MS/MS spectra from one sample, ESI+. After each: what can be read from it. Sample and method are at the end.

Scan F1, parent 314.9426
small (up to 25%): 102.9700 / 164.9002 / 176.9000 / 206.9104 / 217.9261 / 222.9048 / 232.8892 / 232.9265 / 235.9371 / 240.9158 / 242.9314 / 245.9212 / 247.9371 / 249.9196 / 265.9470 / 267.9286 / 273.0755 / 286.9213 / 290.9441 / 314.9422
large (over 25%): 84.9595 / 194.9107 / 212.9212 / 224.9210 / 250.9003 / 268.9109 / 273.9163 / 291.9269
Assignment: Reads as inorganic or metal-containing ion. RT 730 s.

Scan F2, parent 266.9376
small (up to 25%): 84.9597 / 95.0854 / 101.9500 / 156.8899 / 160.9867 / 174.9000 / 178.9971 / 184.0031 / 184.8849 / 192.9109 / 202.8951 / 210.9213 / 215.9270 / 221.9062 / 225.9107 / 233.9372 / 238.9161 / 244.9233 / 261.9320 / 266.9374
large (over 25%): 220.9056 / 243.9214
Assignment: Reads as inorganic or metal-containing ion. RT 730 s.

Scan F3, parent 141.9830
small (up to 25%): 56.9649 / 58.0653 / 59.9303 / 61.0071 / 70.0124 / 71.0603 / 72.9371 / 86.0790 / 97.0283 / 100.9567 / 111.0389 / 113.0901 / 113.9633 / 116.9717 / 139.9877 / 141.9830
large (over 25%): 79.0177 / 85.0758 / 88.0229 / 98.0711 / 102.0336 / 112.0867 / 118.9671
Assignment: Reads as inorganic or metal-containing ion. A better scan would help confirm this. RT 731 s.

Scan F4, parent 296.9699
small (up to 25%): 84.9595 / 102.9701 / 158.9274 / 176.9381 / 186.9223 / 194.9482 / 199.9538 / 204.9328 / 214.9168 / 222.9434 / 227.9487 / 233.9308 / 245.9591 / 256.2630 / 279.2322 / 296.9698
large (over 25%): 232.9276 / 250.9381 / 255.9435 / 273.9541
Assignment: Reads as inorganic or metal-containing ion. RT 731 s.

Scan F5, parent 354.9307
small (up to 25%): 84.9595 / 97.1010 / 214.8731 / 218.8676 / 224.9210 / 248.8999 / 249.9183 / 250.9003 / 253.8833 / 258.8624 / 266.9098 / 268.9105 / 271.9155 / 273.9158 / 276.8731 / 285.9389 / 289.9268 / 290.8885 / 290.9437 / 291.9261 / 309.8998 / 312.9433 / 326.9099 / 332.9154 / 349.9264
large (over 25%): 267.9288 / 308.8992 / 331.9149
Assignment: Reads as inorganic or metal-containing ion. RT 731 s.

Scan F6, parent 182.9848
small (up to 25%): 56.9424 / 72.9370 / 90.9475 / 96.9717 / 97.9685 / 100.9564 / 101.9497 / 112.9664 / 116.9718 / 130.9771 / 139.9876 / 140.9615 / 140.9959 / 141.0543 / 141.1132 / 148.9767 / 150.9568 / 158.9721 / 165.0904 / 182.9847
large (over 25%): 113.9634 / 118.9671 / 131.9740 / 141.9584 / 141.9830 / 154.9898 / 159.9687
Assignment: Reads as inorganic or metal-containing ion. RT 732 s.

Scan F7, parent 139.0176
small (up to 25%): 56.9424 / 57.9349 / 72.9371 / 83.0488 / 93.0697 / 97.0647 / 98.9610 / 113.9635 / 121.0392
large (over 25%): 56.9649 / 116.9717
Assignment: Reads as inorganic or metal-containing ion. RT 732 s.

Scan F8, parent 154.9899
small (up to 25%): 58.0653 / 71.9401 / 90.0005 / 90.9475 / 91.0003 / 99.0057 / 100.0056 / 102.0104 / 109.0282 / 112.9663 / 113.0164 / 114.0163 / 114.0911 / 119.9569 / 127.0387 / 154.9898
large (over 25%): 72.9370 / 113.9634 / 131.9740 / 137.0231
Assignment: Probably not a sample metabolite as such: iron adduct ion, FeC4H7N2O+. RT 732 s.

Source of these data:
Organism listed for the study: Alternaria
MS platform: Q Exactive
Study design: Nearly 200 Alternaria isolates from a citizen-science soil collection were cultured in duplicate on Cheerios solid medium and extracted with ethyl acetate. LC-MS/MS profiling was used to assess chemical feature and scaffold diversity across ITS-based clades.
Sample metadata: method: C18 reverse phase, positive ESI, Q Exactive; extract: ethyl acetate
Dataset: Chemical and Genetic Fungal Diversity
